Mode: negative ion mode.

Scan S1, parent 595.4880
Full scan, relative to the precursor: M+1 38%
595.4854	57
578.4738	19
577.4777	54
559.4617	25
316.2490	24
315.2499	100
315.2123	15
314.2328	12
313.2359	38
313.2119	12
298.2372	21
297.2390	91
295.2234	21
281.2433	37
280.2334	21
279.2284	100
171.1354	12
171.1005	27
Possibly a dimer of the ion at 297.2390. Precursor loses H2O to 577.4777. Retention time: 624 s. CE 45.

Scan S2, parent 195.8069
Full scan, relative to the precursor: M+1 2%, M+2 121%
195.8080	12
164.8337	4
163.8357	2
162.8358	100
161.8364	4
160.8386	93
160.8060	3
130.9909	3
Reads as inorganic or metal-containing ion. Estimated probability 0.80. Retention time: 624 s. CE 13.2.

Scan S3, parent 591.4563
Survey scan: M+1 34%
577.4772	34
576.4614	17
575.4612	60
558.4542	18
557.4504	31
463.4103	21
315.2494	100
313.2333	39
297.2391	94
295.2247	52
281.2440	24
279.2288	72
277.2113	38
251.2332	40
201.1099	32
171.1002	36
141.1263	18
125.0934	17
Possibly a dimer of the ion at 295.2247. Retention time: 624 s. CE 45.

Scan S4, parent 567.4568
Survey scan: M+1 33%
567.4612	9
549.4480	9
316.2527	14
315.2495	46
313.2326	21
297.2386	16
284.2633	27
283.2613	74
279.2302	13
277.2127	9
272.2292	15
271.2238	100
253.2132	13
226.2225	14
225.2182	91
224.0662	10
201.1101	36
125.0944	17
Tentative composition C34H63O6-. This ion alone may not settle the call. Much of the strong signal is not assigned to this ion. Retention time: 624 s. CE 43.

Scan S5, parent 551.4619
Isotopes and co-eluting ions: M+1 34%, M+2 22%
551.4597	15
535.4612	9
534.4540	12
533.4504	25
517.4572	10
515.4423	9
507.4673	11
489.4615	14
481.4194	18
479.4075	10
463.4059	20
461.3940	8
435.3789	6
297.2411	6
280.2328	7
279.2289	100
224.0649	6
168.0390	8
Precursor loses H2O to 533.4504. Retention time: 625 s. CE 42.

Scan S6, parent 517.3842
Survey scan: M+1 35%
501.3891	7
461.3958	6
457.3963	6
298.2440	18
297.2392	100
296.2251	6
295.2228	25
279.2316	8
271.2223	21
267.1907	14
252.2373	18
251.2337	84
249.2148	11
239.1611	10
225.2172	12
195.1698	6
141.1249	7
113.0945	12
No annotation. Retention time: 625 s. CE 39.

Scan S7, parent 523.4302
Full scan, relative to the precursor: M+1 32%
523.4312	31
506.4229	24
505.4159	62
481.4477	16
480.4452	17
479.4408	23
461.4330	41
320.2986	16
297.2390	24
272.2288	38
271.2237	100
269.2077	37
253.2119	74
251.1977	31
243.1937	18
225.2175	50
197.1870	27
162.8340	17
Precursor loses CO2 to 479.4408. Retention time: 626 s. CE 39.

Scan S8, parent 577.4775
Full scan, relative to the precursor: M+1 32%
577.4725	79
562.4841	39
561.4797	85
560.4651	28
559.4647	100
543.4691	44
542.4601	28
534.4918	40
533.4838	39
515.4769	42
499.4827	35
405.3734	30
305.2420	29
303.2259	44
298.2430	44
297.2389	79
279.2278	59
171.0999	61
Precursor loses H2O to 559.4647. Retention time: 628 s. CE 44.

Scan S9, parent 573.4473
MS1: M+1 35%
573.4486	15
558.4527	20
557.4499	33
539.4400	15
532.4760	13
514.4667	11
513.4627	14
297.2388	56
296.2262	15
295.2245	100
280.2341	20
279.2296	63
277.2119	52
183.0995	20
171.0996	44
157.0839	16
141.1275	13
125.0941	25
Unknown. Retention time: 631 s. CE 43.

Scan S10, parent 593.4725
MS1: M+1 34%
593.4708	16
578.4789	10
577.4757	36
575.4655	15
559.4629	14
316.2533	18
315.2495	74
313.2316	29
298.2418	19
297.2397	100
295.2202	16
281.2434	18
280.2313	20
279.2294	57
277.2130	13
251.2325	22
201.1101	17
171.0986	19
Tentative composition C36H65O6-. This ion alone may not settle the call. Much of the strong signal is not assigned to this ion. Retention time: 631 s. CE 45.

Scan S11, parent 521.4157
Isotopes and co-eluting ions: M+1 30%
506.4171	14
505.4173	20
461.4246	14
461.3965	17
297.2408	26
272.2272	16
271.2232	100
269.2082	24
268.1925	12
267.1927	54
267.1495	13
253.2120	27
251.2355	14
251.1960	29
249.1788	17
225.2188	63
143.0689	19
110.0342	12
Tentative composition C32H57O5-. A better scan would help confirm this. Much of the strong signal is not assigned to this ion. Retention time: 631 s. CE 39.

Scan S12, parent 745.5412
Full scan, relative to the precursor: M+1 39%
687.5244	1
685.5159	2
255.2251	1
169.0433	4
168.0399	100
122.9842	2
Tentative composition C40H78N2O8P-. This ion alone may not settle the call. Retention time: 644 s. CE 57.

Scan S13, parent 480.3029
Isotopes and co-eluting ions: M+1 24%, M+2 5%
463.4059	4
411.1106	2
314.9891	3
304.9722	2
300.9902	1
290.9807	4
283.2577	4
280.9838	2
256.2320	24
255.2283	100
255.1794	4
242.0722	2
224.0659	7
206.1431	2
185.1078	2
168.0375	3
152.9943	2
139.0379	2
Tentative composition C23H47NO7P-. Much of the strong signal is not assigned to this ion. Retention time: 644 s. CE 36.

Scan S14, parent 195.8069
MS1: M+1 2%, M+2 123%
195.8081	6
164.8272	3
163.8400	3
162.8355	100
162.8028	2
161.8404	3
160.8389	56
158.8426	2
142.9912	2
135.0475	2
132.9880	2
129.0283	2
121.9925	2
Reads as inorganic or metal-containing ion. Estimated probability 0.80. Retention time: 644 s. CE 13.2.

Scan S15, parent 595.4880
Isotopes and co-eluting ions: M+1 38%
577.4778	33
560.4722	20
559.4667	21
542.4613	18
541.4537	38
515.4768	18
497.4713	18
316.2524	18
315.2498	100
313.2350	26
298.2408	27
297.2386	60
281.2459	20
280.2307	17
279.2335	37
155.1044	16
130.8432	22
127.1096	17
Possibly a dimer of the ion at 297.2386. Precursor loses H2O to 577.4778, 2 H2O to 559.4667, 3 H2O to 541.4537. Retention time: 645 s. CE 45.

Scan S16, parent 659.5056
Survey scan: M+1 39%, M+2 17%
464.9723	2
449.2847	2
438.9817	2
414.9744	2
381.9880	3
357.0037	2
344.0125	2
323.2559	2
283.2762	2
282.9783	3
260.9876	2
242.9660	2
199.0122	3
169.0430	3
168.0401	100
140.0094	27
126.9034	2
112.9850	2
Tentative composition C36H72N2O6P-. A better scan would help confirm this. Retention time: 649 s. CE 50.3.

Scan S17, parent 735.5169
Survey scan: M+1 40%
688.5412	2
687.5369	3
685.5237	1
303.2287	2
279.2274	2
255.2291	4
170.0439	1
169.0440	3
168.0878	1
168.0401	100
Tentative composition C39H77ClN2O6P-. Retention time: 652 s. CE 56.

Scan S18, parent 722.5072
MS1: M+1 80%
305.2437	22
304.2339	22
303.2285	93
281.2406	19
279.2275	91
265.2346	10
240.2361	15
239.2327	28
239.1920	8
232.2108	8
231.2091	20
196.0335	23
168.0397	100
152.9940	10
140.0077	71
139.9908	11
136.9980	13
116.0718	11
The ion is C41H73NO7P-. A better scan would help confirm this. Much of the strong signal is not assigned to this ion. Retention time: 658 s. CE 55.

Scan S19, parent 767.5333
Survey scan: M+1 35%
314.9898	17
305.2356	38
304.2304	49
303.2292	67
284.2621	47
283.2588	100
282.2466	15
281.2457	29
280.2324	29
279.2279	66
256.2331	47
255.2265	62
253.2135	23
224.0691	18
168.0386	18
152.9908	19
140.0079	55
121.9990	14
Tentative composition C43H77NO8P-. The selected precursor is its M+1 isotope peak. Retention time: 660 s. CE 59.

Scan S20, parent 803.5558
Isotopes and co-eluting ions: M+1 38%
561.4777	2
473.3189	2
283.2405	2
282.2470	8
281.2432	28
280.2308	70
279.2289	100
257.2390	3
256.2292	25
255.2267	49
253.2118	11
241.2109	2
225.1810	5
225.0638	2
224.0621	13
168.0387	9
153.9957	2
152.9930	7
Tentative composition C43H81NO10P-. The selected precursor is its M+1 isotope peak. Retention time: 666 s. CE 62.

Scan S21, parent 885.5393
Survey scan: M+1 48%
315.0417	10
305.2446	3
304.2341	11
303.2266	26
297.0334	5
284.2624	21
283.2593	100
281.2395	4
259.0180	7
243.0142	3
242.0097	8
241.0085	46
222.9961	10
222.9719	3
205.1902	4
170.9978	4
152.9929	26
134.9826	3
The ion is C47H82O13P-. Much of the strong signal is not assigned to this ion. Retention time: 672 s. CE 68.

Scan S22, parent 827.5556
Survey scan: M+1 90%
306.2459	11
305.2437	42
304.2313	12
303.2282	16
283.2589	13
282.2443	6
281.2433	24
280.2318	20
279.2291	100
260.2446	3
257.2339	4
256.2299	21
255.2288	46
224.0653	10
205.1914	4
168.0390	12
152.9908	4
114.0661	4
The ion is C45H81NO10P-. The selected precursor is its M+1 isotope peak. Retention time: 673 s. CE 64.

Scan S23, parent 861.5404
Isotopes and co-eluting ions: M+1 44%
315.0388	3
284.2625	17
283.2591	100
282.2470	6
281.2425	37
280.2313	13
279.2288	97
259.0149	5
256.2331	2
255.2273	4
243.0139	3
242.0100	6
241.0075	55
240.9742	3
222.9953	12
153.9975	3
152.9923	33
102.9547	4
Tentative composition C45H82O13P-. Much of the strong signal is not assigned to this ion. Retention time: 673 s. CE 66.

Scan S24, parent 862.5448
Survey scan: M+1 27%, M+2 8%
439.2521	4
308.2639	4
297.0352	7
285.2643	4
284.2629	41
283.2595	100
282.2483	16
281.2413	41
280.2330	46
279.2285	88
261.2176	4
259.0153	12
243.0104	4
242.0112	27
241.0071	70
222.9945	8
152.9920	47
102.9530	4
Tentative composition C45H82O13P-. The selected precursor is its M+1 isotope peak. Retention time: 676 s. CE 67.

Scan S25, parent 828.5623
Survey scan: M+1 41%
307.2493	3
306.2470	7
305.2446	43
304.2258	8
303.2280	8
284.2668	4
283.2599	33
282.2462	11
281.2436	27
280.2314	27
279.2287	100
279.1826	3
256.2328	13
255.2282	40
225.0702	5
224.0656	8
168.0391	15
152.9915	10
The ion is C45H81NO10P-. The selected precursor is its M+2 isotope peak. Retention time: 679 s. CE 64.

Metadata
Species: Homo sapiens
Mass spectrometer: Agilent 6550 QTOF
Clinical group: unexplained infertility
Material: follicular fluid
Method: RPLC negative mode
Run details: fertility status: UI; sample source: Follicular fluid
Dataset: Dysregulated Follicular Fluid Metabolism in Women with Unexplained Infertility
